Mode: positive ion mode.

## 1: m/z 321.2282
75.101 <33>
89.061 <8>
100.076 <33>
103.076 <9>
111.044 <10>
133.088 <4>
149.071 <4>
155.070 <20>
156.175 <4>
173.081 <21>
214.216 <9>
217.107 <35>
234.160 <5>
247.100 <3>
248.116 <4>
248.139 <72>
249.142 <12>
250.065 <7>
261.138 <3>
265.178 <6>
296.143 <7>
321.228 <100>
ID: Tentatively CCN(CC)C(=O)Nc1ccc(C)c(NC(=O)N(CC)CC)c1 or a related isomer (C17H28N4O2, [M+H]+). (p = 0.50). It comes off at 233 s.
Candidates for C17H28N4O2 [M+H]+, with the chance of each: CCN(CC)C(=O)Nc1ccc(C)c(NC(=O)N(CC)CC)c1: 31% | CCN(CC)C(=O)Nc1cccc(NC(=O)N(CC)CC)c1C: 4% | none of these: 65%
Fragment ions: 100.076 C5H10NO+ | 103.076 C5H11O2+ | 111.044 C6H7O2+ | 149.071 C8H9N2O+ | 156.175 C10H22N+ | 234.160 C13H20N3O+ (loss of C4H9NO) | 248.139 C13H18N3O2+ (loss of C4H11N) | 321.228 precursor

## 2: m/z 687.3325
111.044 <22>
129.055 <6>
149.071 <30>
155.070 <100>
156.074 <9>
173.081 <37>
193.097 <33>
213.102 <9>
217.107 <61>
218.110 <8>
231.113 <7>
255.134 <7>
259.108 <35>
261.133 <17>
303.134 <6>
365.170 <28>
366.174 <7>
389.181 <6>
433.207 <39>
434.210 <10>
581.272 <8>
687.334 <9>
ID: Best ion formula, uncertain: C32H51N2O14+. (p = 0.85). It comes off at 234 s.
Fragment ions: 111.044 C6H7O2+ | 129.055 C6H9O3+ | 149.071 C8H9N2O+ | 193.097 C10H13N2O2+ | 213.102 C13H13N2O+ | 217.107 C10H17O5+ | 231.113 C13H15N2O2+ | 255.134 C12H19N2O4+ | 259.108 C14H15N2O3+ | 261.133 C12H21O6+ | 303.134 C16H19N2O4+ | 365.170 C18H25N2O6+ | 581.272 C28H41N2O11+ | 687.334 precursor

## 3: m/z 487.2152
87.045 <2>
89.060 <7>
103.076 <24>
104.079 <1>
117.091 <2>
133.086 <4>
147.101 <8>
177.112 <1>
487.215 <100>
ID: Likely formula C21H36O11 ([M+Na]+, ion C21H36NaO11+). This ion alone may not settle the call. (p = 0.89). It comes off at 234 s.
Fragment ions: 87.045 C4H7O2+ | 89.060 C4H9O2+ | 103.076 C5H11O2+ | 117.091 C6H13O2+ | 147.101 C7H15O3+ | 177.112 C8H17O4+ | 487.215 precursor

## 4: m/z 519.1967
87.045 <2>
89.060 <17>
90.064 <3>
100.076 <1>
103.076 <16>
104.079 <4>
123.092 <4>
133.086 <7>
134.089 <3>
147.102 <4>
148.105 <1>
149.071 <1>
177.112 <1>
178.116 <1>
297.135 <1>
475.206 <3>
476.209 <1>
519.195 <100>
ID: Neutral losses: CO2 to 475.206. Fragments with one fitting formula: 89.060 C4H9O2+, 87.045 C4H7O2+. Possible markers: 89.060 (polyethylene glycol unit). It comes off at 235 s.

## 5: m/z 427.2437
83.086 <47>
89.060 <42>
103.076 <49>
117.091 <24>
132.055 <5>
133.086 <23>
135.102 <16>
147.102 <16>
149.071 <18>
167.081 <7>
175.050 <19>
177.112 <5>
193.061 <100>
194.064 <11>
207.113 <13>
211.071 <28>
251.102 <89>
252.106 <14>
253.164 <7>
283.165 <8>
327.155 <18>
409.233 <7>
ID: Best ion formula, uncertain: C21H35N2O7+. (p = 0.81). It comes off at 235 s.
Fragment ions: 83.086 C6H11+ | 89.060 C4H9O2+ | 103.076 C5H11O2+ | 117.091 C6H13O2+ | 135.102 C6H15O3+ | 147.102 C7H15O3+ | 149.071 C8H9N2O+ | 167.081 C8H11N2O2+ | 175.050 C9H7N2O2+ | 177.112 C8H17O4+ | 193.061 C9H9N2O3+ | 207.113 C11H15N2O2+ | 211.071 C9H11N2O4+ | 251.102 C12H15N2O4+ | 253.164 C11H25O6+ | 283.165 C14H23N2O4+ | 327.155 C15H23N2O6+ | 409.233 C21H33N2O6+ (loss of H2O)

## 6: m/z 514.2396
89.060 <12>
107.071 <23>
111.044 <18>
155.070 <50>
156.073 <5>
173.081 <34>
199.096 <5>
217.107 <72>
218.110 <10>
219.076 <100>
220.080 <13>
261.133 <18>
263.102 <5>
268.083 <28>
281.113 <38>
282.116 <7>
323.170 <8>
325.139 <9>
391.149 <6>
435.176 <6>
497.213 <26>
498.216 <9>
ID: Best ion formula, uncertain: C23H36N3O10+. (p = 0.53). It comes off at 237 s.
Fragment ions: 89.060 C4H9O2+ | 107.071 C4H11O3+ | 111.044 C6H7O2+ | 199.096 C10H15O4+ | 217.107 C10H17O5+ | 219.076 C11H11N2O3+ | 261.133 C12H21O6+ | 263.102 C13H15N2O4+ | 268.083 C12H14NO6+ | 281.113 C13H17N2O5+ | 323.170 C14H27O8+ | 325.139 C15H21N2O6+ | 435.176 C21H27N2O8+ (loss of C2H9NO2) | 497.213 C23H33N2O10+ (loss of NH3)

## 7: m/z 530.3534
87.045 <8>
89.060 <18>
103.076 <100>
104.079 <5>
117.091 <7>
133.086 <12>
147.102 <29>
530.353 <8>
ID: Tentatively C=CCOCCOCCOCCOCCOCCOCCOCCOCCOCCOCCOC (C24H48O11, [M+NH4]+). (p = 0.55). It comes off at 237 s.
Candidates for C24H48O11 [M+NH4]+, with the chance of each: C=CCOCCOCCOCCOCCOCCOCCOCCOCCOCCOCCOC: 55% | C=COCCCOCCOCCOCCOCCOCCOCCOCCOCCOCCOC: 3% | none of these: 42%
Fragment ions: 87.045 C4H7O2+ | 89.060 C4H9O2+ | 103.076 C5H11O2+ | 117.091 C6H13O2+ | 147.102 C7H15O3+ | 530.353 precursor

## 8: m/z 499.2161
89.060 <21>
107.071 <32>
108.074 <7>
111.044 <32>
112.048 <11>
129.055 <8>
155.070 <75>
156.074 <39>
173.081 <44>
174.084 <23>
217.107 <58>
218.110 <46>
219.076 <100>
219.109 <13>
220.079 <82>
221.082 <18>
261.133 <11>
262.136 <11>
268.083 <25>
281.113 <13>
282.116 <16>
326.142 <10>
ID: Best ion formula, uncertain: C22H36NaO11+. This ion alone may not settle the call. It comes off at 238 s.

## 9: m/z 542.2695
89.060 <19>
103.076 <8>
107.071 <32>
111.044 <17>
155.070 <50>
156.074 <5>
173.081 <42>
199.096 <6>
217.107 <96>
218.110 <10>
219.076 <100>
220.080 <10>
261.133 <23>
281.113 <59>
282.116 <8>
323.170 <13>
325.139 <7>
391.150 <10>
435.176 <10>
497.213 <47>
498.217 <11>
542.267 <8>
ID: Neutral losses: C2H7N to 497.213. Fragments with one fitting formula: 107.071 C4H11O3+, 89.060 C4H9O2+. Possible markers: 89.060 (polyethylene glycol unit). It comes off at 238 s.

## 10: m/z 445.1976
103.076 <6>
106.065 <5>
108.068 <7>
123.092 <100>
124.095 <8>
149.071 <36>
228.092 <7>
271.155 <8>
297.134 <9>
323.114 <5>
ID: Tentative formulas, best first: C23H29N2O7+ (score 0.20, explains 89%). Fragments with one fitting formula: 123.092 C7H11N2+, 106.065 C7H8N+. It comes off at 239 s.

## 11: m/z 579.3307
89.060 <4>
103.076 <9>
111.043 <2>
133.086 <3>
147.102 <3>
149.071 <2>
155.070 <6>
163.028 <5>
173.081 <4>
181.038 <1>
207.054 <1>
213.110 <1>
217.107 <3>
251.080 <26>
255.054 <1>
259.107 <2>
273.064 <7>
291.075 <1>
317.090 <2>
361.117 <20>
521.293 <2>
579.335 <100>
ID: Best ion formula, uncertain: C26H52NaO12+. It comes off at 240 s.

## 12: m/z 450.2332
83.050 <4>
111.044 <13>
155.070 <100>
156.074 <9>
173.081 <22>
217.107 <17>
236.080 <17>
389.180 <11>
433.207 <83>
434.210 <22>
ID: [M+NH4]+ of C20H32O10, probably 1,4,7,14,17,20-hexaoxacyclohexacosane-8,13,21,26-tetrone, O=C1CCCCC(=O)OCCOCCOC(=O)CCCCC(=O)OCCOCCO1. Likely class: Carboxylic acids and derivatives. (p = 0.74). It comes off at 240 s.
Candidates for C20H32O10 [M+NH4]+, with the chance of each: 1,4,7,14,17,20-hexaoxacyclohexacosane-8,13,21,26-tetrone, O=C1CCCCC(=O)OCCOCCOC(=O)CCCCC(=O)OCCOCCO1: 74% | none of these: 26%
Fragment ions: 83.050 C5H7O+ | 111.044 C6H7O2+ | 217.107 C10H17O5+ | 389.180 C18H29O9+ (loss of C2H7NO) | 433.207 C20H33O10+ (loss of NH3)

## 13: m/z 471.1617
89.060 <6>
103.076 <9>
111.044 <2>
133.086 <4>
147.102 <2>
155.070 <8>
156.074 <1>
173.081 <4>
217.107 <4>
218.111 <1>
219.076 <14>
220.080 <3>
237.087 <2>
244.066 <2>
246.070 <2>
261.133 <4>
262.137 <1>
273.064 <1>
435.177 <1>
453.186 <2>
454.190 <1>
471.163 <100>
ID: Fragments with one fitting formula: 89.060 C4H9O2+. Possible markers: 89.060 (polyethylene glycol unit). It comes off at 241 s.

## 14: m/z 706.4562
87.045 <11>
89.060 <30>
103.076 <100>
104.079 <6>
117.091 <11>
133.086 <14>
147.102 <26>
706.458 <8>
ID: Best ion formula, uncertain: C32H68NO15+. (p = 0.78). It comes off at 241 s.
Candidates for C32H64O15 [M+NH4]+, with the chance of each: C=CCOCCOCCOCCOCCOCCOCCOCCOCCOCCOCCOCCOCCOCCOCCOC: 30% | COCCOCCOCCOCCOCCOCCOCCOCCOCCOCCOCCOCCOCCOC1CCCCO1 (in silico): 3% | C=C(C)OCCOCCOCCOCCOCCOCCOCCOCCOCCOCCOCCOCCOCCOCCOC (in silico): 3% | none of these: 64%
Fragment ions: 87.045 C4H7O2+ | 89.060 C4H9O2+ | 103.076 C5H11O2+ | 117.091 C6H13O2+ | 147.102 C7H15O3+ | 706.458 precursor

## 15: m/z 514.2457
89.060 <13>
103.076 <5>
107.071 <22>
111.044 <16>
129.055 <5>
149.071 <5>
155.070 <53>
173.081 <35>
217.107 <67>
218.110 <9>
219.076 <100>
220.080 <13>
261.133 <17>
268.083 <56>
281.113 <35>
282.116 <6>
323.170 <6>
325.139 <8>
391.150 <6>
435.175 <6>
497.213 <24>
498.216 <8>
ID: Best ion formula, uncertain: C23H36N3O10+. (p = 0.53). It comes off at 242 s.
Fragment ions: 89.060 C4H9O2+ | 103.076 C5H11O2+ | 107.071 C4H11O3+ | 111.044 C6H7O2+ | 129.055 C6H9O3+ | 149.071 C8H9N2O+ | 217.107 C10H17O5+ | 219.076 C11H11N2O3+ | 261.133 C12H21O6+ | 268.083 C12H14NO6+ | 281.113 C13H17N2O5+ | 323.170 C14H27O8+ | 325.139 C15H21N2O6+ | 435.175 C21H27N2O8+ (loss of C2H9NO2) | 497.213 C23H33N2O10+ (loss of NH3)

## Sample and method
Sample origin: Homo sapiens
Acquired on: Q Exactive
Preparation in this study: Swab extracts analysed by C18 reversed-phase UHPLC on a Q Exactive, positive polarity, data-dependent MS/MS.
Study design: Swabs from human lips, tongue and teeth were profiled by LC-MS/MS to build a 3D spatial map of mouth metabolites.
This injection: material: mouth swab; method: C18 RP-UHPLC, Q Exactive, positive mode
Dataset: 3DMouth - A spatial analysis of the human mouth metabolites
